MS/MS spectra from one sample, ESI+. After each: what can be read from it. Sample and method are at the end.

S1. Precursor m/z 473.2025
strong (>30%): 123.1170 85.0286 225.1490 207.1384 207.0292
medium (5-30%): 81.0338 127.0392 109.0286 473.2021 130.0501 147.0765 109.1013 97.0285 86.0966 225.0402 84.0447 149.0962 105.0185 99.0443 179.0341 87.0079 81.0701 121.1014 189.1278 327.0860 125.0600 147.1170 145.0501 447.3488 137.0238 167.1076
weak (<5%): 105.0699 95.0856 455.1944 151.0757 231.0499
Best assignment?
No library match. Ranked ion formulas (unconfirmed): C23H29N4O7+ 0.10. Losses from the precursor: C12H20O10 to 149.0962. Small ions: 167.1076 C10H15O2+, 149.0962 C10H13O+, 147.1170 C11H15+, 147.0765 C5H11N2O3+, 130.0501 C5H8NO3+, 127.0392 C6H7O3+, 125.0600 C7H9O2+, 123.1170 C9H15+, 121.1014 C9H13+, 109.1013 C8H13+, 109.0286 C6H5O2+, 105.0185 C3H5O4+, 99.0443 C5H7O2+, 97.0285 C5H5O2+, 87.0079 C3H3O3+, 86.0966 C5H12N+, 85.0286 C4H5O2+, 84.0447 C4H6NO+, 81.0701 C6H9+, 81.0338 C5H5O+. RT = 8.8 min

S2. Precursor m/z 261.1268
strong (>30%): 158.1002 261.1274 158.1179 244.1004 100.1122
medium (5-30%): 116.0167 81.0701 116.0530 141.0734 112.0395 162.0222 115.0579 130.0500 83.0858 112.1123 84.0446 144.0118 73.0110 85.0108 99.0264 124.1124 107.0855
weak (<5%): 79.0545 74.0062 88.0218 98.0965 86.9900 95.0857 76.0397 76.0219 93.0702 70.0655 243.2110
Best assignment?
Tentatively 2-[(2-pentyl-1,3-thiazolidine-4-carbonyl)amino]acetic acid, CCCCCC1NC(C(=O)NCC(=O)O)CS1 or a related isomer (C11H20N2O3S, [M+H]+). Class: Carboxylic acids and derivatives. Confidence 0.66. RT = 9.6 min.
Ranked candidates for C11H20N2O3S [M+H]+: 2-[(2-pentyl-1,3-thiazolidine-4-carbonyl)amino]acetic acid, CCCCCC1NC(C(=O)NCC(=O)O)CS1, p=66% | not listed, p=34%
Peaks: 73.0110 C3H5S+ loss of C8H16N2O3 | 74.0062 C2H4NS+ loss of C9H17NO3 | 79.0545 C6H7+ loss of C5H14N2O3S | 81.0701 C6H9+ loss of C5H12N2O3S | 83.0858 C6H11+ loss of C5H10N2O3S | 84.0446 C4H6NO+ loss of C7H15NO2S | 85.0108 C4H5S+ loss of C7H16N2O3 | 86.9900 C3H3OS+ loss of C8H18N2O2 | 88.0218 C3H6NS+ loss of C8H15NO3 | 95.0857 C7H11+ loss of C4H10N2O3S | 98.0965 C6H12N+ loss of C5H9NO3S | 99.0264 C5H7S+ loss of C6H14N2O3 | 100.1122 C6H14N+ loss of C5H7NO3S | 107.0855 C8H11+ loss of C3H10N2O3S | 112.0395 C5H6NO2+ loss of C6H15NOS | 112.1123 C7H14N+ loss of C4H7NO3S | 115.0579 C6H11S+ loss of C5H10N2O3 | 116.0167 C4H6NOS+ loss of C7H15NO2 | 116.0530 C5H10NS+ loss of C6H11NO3 | 124.1124 C8H14N+ loss of C3H7NO3S | 130.0500 C5H8NO3+ loss of C6H13NS | 141.0734 C8H13S+ loss of C3H8N2O3 | 144.0118 C5H6NO2S+ loss of C6H15NO | 158.1002 C8H16NS+ loss of C3H5NO3 | 158.1179 C8H16NO2+ loss of C3H5NOS | 162.0222 C5H8NO3S+ loss of C6H13N | 244.1004 C11H18NO3S+ loss of NH3 | 261.1274 C11H21N2O3S+ (precursor)

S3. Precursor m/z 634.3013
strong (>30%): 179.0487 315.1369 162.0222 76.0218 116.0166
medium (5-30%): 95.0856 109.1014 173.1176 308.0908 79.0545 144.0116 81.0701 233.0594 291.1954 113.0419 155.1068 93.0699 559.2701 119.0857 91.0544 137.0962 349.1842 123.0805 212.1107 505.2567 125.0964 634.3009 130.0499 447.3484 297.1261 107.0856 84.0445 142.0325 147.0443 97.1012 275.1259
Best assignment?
Ion formula probably C28H48N3O11S+. Class: Carboxylic acids and derivatives. Confidence 0.74. RT = 9.3 min.
Peaks: 76.0218 C2H6NS+ | 79.0545 C6H7+ | 81.0701 C6H9+ | 84.0445 C4H6NO+ | 91.0544 C7H7+ | 93.0699 C7H9+ | 95.0856 C7H11+ | 97.1012 C7H13+ | 107.0856 C8H11+ | 109.1014 C8H13+ | 113.0419 C6H9S+ | 116.0166 C4H6NOS+ | 119.0857 C9H11+ | 123.0805 C8H11O+ | 125.0964 C8H13O+ | 130.0499 C5H8NO3+ | 137.0962 C9H13O+ | 142.0325 C6H8NOS+ | 144.0116 C5H6NO2S+ | 147.0443 C9H7O2+ | 155.1068 C9H15O2+ | 162.0222 C5H8NO3S+ | 173.1176 C9H17O3+ | 212.1107 C11H18NOS+ | 291.1954 C18H27O3+ | 297.1261 C14H21N2O3S+ | 315.1369 C14H23N2O4S+ | 349.1842 C20H29O3S+ | 559.2701 C26H43N2O9S+ loss of C2H5NO2 | 634.3009 C28H48N3O11S+ (precursor)

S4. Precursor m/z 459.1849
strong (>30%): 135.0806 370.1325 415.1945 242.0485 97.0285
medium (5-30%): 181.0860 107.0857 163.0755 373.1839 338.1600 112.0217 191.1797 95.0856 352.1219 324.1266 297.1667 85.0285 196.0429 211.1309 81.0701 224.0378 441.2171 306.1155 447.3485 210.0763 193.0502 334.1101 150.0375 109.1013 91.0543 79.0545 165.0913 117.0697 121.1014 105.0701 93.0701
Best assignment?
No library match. No formula scored well. Losses from the precursor: CO2 to 415.1945, C3H2O3 to 373.1839, C12H20O10 to 135.0806. Small ions: 135.0806 C9H11O+, 121.1014 C9H13+, 117.0697 C9H9+, 109.1013 C8H13+, 107.0857 C8H11+, 105.0701 C8H9+, 97.0285 C5H5O2+, 95.0856 C7H11+, 93.0701 C7H9+, 91.0543 C7H7+, 85.0285 C4H5O2+, 81.0701 C6H9+, 79.0545 C6H7+. RT = 8.9 min

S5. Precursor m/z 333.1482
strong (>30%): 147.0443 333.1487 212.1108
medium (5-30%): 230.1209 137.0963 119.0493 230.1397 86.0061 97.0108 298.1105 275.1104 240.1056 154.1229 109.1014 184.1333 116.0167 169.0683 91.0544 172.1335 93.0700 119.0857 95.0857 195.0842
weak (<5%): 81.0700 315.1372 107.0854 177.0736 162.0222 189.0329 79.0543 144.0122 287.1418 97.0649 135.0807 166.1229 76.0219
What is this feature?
Likely formula C14H24N2O5S ([M+H]+, ion C14H25N2O5S+). Confidence 0.85. RT = 9.0 min.
Ranked candidates for C14H24N2O5S [M+H]+: O=C(O)CCCCCCCC1NC(C(=O)NCC(=O)O)CS1 (in silico), p=20% | not listed, p=80%
Peaks: 86.0061 C3H4NS+ | 91.0544 C7H7+ | 93.0700 C7H9+ | 95.0857 C7H11+ | 97.0108 C5H5S+ | 109.1014 C8H13+ | 116.0167 C4H6NOS+ | 119.0493 C8H7O+ | 119.0857 C9H11+ | 137.0963 C9H13O+ loss of C5H12N2O4S | 147.0443 C9H7O2+ loss of C5H18N2O3S | 154.1229 C9H16NO+ loss of C5H9NO4S | 169.0683 C9H13OS+ loss of C5H12N2O4 | 172.1335 C9H18NO2+ loss of C5H7NO3S | 184.1333 C10H18NO2+ loss of C4H7NO3S | 195.0842 C11H15OS+ loss of C3H10N2O4 | 212.1108 C11H18NOS+ loss of C3H7NO4 | 230.1209 C11H20NO2S+ loss of C3H5NO3 | 230.1397 C11H20NO4+ loss of C3H5NOS | 240.1056 C12H18NO2S+ loss of C2H7NO3 | 298.1105 C14H20NO4S+ loss of H2O + NH3 | 333.1487 C14H25N2O5S+ (precursor)

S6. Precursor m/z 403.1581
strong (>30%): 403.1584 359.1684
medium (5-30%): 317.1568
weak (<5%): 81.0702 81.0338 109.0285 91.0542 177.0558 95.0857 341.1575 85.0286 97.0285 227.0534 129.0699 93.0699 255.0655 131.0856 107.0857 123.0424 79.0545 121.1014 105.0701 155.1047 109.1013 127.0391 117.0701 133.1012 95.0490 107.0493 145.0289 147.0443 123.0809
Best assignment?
Likely formula C16H28O10 ([M+Na]+, ion C16H28NaO10+). Confidence 0.90. RT = 9.2 min.
Peaks: 81.0338 C5H5O+ | 81.0702 C6H9+ | 85.0286 C4H5O2+ | 91.0542 C7H7+ | 95.0857 C7H11+ | 97.0285 C5H5O2+ | 109.0285 C6H5O2+ | 177.0558 C10H9O3+ | 317.1568 C13H26NaO7+ loss of C3H2O3 | 341.1575 C15H26NaO7+ loss of CH2O3 | 359.1684 C15H28NaO8+ loss of CO2 | 403.1584 C16H28NaO10+ (precursor)

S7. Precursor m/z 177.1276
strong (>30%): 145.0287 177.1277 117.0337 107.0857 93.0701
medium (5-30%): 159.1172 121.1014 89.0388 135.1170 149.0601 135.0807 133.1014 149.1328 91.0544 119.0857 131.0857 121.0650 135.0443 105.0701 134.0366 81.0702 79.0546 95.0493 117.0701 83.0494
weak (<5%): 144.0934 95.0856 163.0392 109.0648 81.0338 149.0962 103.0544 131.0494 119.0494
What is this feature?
Ion formula C12H17O+; adduct and structure open. Confidence 1.00. RT = 9.3 min.
Peaks: 79.0546 C6H7+ loss of C6H10O | 81.0702 C6H9+ loss of C6H8O | 83.0494 C5H7O+ loss of C7H10 | 89.0388 C7H5+ loss of C5H12O | 91.0544 C7H7+ loss of C5H10O | 93.0701 C7H9+ loss of C5H8O | 95.0493 C6H7O+ loss of C6H10 | 95.0856 C7H11+ loss of C5H6O | 105.0701 C8H9+ loss of C4H8O | 107.0857 C8H11+ loss of C4H6O | 117.0701 C9H9+ loss of C3H8O | 119.0857 C9H11+ loss of C3H6O | 121.0650 C8H9O+ loss of C4H8 | 121.1014 C9H13+ loss of C3H4O | 131.0857 C10H11+ loss of C2H6O | 133.1014 C10H13+ loss of C2H4O | 135.0807 C9H11O+ loss of C3H6 | 135.1170 C10H15+ loss of C2H2O | 149.1328 C11H17+ loss of CO | 159.1172 C12H15+ loss of H2O | 177.1277 C12H17O+ (precursor)

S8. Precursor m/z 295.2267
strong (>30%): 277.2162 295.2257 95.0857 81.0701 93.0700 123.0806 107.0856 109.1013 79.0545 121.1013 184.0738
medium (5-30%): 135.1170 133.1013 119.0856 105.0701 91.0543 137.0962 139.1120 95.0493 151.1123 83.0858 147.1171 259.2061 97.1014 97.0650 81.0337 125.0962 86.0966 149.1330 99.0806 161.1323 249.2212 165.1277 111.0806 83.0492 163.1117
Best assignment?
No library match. No formula scored well. Losses from the precursor: H2O to 277.2162, 2 H2O to 259.2061, CH2O2 to 249.2212. Small ions: 165.1277 C11H17O+, 161.1323 C12H17+, 151.1123 C10H15O+, 149.1330 C11H17+, 147.1171 C11H15+, 139.1120 C9H15O+, 137.0962 C9H13O+, 135.1170 C10H15+, 133.1013 C10H13+, 125.0962 C8H13O+, 123.0806 C8H11O+, 121.1013 C9H13+, 119.0856 C9H11+, 111.0806 C7H11O+, 109.1013 C8H13+, 107.0856 C8H11+, 105.0701 C8H9+, 99.0806 C6H11O+, 97.1014 C7H13+, 97.0650 C6H9O+, 95.0857 C7H11+, 95.0493 C6H7O+, 93.0700 C7H9+, 91.0543 C7H7+, 86.0966 C5H12N+, 83.0858 C6H11+, 83.0492 C5H7O+, 81.0701 C6H9+, 81.0337 C5H5O+, 79.0545 C6H7+. RT = 9.2 min

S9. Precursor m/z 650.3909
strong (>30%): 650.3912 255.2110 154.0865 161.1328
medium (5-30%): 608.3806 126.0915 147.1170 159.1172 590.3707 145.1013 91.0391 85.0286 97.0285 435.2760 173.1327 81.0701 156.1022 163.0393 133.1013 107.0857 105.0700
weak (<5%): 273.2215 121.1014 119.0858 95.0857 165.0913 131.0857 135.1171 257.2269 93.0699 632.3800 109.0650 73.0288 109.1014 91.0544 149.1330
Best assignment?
Likely formula C35H55NO10 ([M+H]+, ion C35H56NO10+). Confidence 0.83. RT = 9.0 min.
Peaks: 73.0288 C3H5O2+ | 81.0701 C6H9+ | 85.0286 C4H5O2+ | 91.0391 C3H7O3+ | 91.0544 C7H7+ | 93.0699 C7H9+ | 95.0857 C7H11+ | 97.0285 C5H5O2+ | 105.0700 C8H9+ | 107.0857 C8H11+ | 109.0650 C7H9O+ | 109.1014 C8H13+ | 119.0858 C9H11+ | 121.1014 C9H13+ | 126.0915 C7H12NO+ | 131.0857 C10H11+ | 133.1013 C10H13+ | 135.1171 C10H15+ | 145.1013 C11H13+ | 147.1170 C11H15+ | 149.1330 C11H17+ | 154.0865 C8H12NO2+ | 156.1022 C8H14NO2+ | 159.1172 C12H15+ | 161.1328 C12H17+ | 163.0393 C9H7O3+ | 165.0913 C10H13O2+ | 173.1327 C13H17+ | 255.2110 C19H27+ | 257.2269 C19H29+ | 273.2215 C19H29O+ | 435.2760 C25H39O6+ | 590.3707 C33H52NO8+ loss of C2H4O2 | 608.3806 C33H54NO9+ loss of C2H2O | 632.3800 C35H54NO9+ loss of H2O | 650.3912 C35H56NO10+ (precursor)

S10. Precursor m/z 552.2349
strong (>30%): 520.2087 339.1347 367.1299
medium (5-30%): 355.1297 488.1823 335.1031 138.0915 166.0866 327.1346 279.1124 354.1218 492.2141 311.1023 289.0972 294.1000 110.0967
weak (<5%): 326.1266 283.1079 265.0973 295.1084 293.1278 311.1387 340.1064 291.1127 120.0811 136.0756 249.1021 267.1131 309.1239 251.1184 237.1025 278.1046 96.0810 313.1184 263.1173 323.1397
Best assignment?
Likely formula C29H33N3O8 ([M+H]+, ion C29H34N3O8+). Class: Tetrapyrroles and derivatives. Confidence 0.76. RT = 8.9 min.
Peaks: 110.0967 C7H12N+ | 138.0915 C8H12NO+ | 166.0866 C9H12NO2+ | 265.0973 C16H13N2O2+ | 279.1124 C17H15N2O2+ | 283.1079 C16H15N2O3+ | 289.0972 C18H13N2O2+ | 311.1023 C17H15N2O4+ | 327.1346 C18H19N2O4+ | 335.1031 C19H15N2O4+ | 339.1347 C19H19N2O4+ | 355.1297 C19H19N2O5+ loss of C10H15NO3 | 367.1299 C20H19N2O5+ loss of C9H15NO3 | 488.1823 C27H26N3O6+ loss of C2H8O2 | 492.2141 C27H30N3O6+ loss of C2H4O2 | 520.2087 C28H30N3O7+ loss of CH4O

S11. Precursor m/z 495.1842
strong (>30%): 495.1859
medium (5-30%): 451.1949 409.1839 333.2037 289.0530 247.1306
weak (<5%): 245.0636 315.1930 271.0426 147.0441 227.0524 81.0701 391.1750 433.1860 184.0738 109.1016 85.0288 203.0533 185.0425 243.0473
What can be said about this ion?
Likely formula C22H32O11 ([M+Na]+, ion C22H32NaO11+). Confidence 0.88. RT = 9.2 min.
Peaks: 147.0441 C9H7O2+ | 227.0524 C8H12NaO6+ | 245.0636 C8H14NaO7+ | 247.1306 C13H20NaO3+ | 271.0426 C9H12NaO8+ | 289.0530 C9H14NaO9+ | 315.1930 C18H28NaO3+ loss of C4H4O8 | 333.2037 C18H30NaO4+ loss of C4H2O7 | 409.1839 C19H30NaO8+ loss of C3H2O3 | 451.1949 C21H32NaO9+ loss of CO2 | 495.1859 C22H32NaO11+ (precursor)

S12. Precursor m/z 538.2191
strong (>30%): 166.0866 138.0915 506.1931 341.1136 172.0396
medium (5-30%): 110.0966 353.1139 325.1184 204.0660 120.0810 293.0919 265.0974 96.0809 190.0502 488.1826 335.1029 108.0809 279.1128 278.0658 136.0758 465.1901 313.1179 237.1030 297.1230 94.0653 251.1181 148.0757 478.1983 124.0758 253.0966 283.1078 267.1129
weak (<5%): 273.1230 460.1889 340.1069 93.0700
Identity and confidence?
Likely formula C28H31N3O8 ([M+H]+, ion C28H32N3O8+). Confidence 0.81. RT = 8.8 min.
Peaks: 93.0700 C7H9+ | 94.0653 C6H8N+ | 96.0809 C6H10N+ | 108.0809 C7H10N+ | 110.0966 C7H12N+ | 120.0810 C8H10N+ | 124.0758 C7H10NO+ | 136.0758 C8H10NO+ | 138.0915 C8H12NO+ | 148.0757 C9H10NO+ | 166.0866 C9H12NO2+ | 172.0396 C10H6NO2+ | 190.0502 C10H8NO3+ | 204.0660 C11H10NO3+ | 237.1030 C15H13N2O+ | 251.1181 C16H15N2O+ | 253.0966 C15H13N2O2+ | 265.0974 C16H13N2O2+ | 267.1129 C16H15N2O2+ | 273.1230 C15H17N2O3+ | 278.0658 C13H12NO6+ | 279.1128 C17H15N2O2+ | 283.1078 C16H15N2O3+ | 293.0919 C17H13N2O3+ | 297.1230 C17H17N2O3+ | 313.1179 C17H17N2O4+ | 325.1184 C18H17N2O4+ | 335.1029 C19H15N2O4+ | 341.1136 C18H17N2O5+ loss of C10H15NO3 | 353.1139 C19H17N2O5+ loss of C9H15NO3 | 478.1983 C26H28N3O6+ loss of C2H4O2 | 488.1826 C27H26N3O6+ loss of CH6O2 | 506.1931 C27H28N3O7+ loss of CH4O

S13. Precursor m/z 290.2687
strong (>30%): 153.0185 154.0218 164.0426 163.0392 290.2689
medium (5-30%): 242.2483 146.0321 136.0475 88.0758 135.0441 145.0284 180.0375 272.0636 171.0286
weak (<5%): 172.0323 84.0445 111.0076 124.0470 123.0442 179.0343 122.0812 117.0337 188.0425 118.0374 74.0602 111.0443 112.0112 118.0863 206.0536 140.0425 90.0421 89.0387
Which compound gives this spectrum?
Ion formula probably C16H36NO3+. This scan alone may not settle the call. Much of the strong signal is not assigned to this ion. RT = 9.5 min

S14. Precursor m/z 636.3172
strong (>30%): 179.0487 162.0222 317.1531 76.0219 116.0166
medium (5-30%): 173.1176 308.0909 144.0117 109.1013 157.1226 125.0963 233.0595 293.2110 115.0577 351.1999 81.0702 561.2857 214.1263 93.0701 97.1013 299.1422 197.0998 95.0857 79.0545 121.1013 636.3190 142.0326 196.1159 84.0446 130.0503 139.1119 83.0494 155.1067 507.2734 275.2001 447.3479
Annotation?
Likely formula C28H49N3O11S ([M+H]+, ion C28H50N3O11S+). Class: Carboxylic acids and derivatives. Confidence 0.76. RT = 9.5 min.
Peaks: 76.0219 C2H6NS+ | 79.0545 C6H7+ | 81.0702 C6H9+ | 83.0494 C5H7O+ | 84.0446 C4H6NO+ | 93.0701 C7H9+ | 95.0857 C7H11+ | 97.1013 C7H13+ | 109.1013 C8H13+ | 115.0577 C6H11S+ | 116.0166 C4H6NOS+ | 121.1013 C9H13+ | 125.0963 C8H13O+ | 130.0503 C5H8NO3+ | 139.1119 C9H15O+ | 142.0326 C6H8NOS+ | 144.0117 C5H6NO2S+ | 155.1067 C9H15O2+ | 157.1226 C9H17O2+ | 162.0222 C5H8NO3S+ | 173.1176 C9H17O3+ | 196.1159 C11H18NS+ | 197.0998 C11H17OS+ | 214.1263 C11H20NOS+ | 275.2001 C18H27O2+ | 293.2110 C18H29O3+ | 351.1999 C20H31O3S+ | 507.2734 C23H43N2O8S+ loss of C5H7NO3 | 561.2857 C26H45N2O9S+ loss of C2H5NO2 | 636.3190 C28H50N3O11S+ (precursor)

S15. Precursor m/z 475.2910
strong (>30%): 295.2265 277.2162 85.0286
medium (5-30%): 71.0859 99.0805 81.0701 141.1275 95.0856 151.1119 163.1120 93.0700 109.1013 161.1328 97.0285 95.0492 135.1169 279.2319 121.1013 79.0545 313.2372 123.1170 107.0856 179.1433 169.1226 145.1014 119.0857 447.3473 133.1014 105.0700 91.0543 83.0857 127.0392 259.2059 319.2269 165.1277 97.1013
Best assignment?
Ion formula probably C24H43O9+. Confidence 0.76. RT = 9.6 min.
Peaks: 71.0859 C5H11+ | 79.0545 C6H7+ | 81.0701 C6H9+ | 83.0857 C6H11+ | 85.0286 C4H5O2+ | 91.0543 C7H7+ | 93.0700 C7H9+ | 95.0492 C6H7O+ | 95.0856 C7H11+ | 97.0285 C5H5O2+ | 97.1013 C7H13+ | 99.0805 C6H11O+ | 105.0700 C8H9+ | 107.0856 C8H11+ | 109.1013 C8H13+ | 119.0857 C9H11+ | 121.1013 C9H13+ | 123.1170 C9H15+ | 127.0392 C6H7O3+ | 133.1014 C10H13+ | 135.1169 C10H15+ | 141.1275 C9H17O+ | 145.1014 C11H13+ | 151.1119 C10H15O+ | 161.1328 C12H17+ | 163.1120 C11H15O+ | 165.1277 C11H17O+ | 169.1226 C10H17O2+ | 179.1433 C12H19O+ | 259.2059 C18H27O+ | 277.2162 C18H29O2+ loss of C6H14O7 | 279.2319 C18H31O2+ loss of C6H12O7 | 295.2265 C18H31O3+ loss of C6H12O6 | 313.2372 C18H33O4+ loss of C6H10O5

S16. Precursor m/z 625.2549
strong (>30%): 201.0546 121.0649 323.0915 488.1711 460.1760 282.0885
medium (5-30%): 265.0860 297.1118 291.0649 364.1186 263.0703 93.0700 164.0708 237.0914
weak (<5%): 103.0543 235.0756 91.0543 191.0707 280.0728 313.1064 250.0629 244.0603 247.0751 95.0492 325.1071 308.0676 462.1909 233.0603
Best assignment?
Tentatively Cannabisin D, COc1cc(C2c3cc(O)c(OC)cc3C=C(C(=O)NCCc3ccc(O)cc3)C2C(=O)NCCc2ccc(O)cc2)ccc1O or a related isomer (C36H36N2O8, [M+H]+). Confidence 0.52. RT = 9.4 min.
Ranked candidates for C36H36N2O8 [M+H]+: Cannabisin D, COc1cc(C2c3cc(O)c(OC)cc3C=C(C(=O)NCCc3ccc(O)cc3)C2C(=O)NCCc2ccc(O)cc2)ccc1O, p=32% | COc1cc(C2c3cc(O)c(OC)cc3C(=CC(=O)NCCc3ccc(O)cc3)C2C(=O)NCCc2ccc(O)cc2)ccc1O, p=8% | Grossamide or its isomer, COc1cc(C2Oc3c(OC)cc(C=CC(=O)NCCc4ccc(O)cc4)cc3C2C(=O)NCCc2ccc(O)cc2)ccc1O, p=6% | Heliotropamide, COc1cc(C=C2C(=O)N(CCc3ccc(O)cc3)C(c3ccc(O)c(OC)c3)C2C(=O)NCCc2ccc(O)cc2)ccc1O, p=3% | COc1cc(C=C(C(=O)NCCc2ccc(O)cc2)C(=Cc2ccc(O)c(OC)c2)C(=O)NCCc2ccc(O)cc2)ccc1O, p=3% | not listed, p=48%
Peaks: 91.0543 C7H7+ | 93.0700 C7H9+ | 103.0543 C8H7+ | 121.0649 C8H9O+ | 164.0708 C9H10NO2+ | 191.0707 C11H11O3+ | 201.0546 C12H9O3+ | 235.0756 C16H11O2+ | 237.0914 C16H13O2+ | 263.0703 C17H11O3+ | 265.0860 C17H13O3+ | 282.0885 C17H14O4+• | 291.0649 C18H11O4+ | 297.1118 C18H17O4+ | 323.0915 C19H15O5+ | 364.1186 C21H18NO5+ | 460.1760 C27H26NO6+ loss of C9H11NO2 | 488.1711 C28H26NO7+ loss of C8H11NO

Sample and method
Species: Solanum lycopersicum
Mass spectrometer: Q Exactive
Preparation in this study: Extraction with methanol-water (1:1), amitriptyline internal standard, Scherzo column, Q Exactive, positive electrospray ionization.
Extract: methanol-water (1:1)
Method: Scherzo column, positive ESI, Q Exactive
Material: Core
Project: Tomato Endophyte Positive Mode
Keywords: Tomato, Endophyte
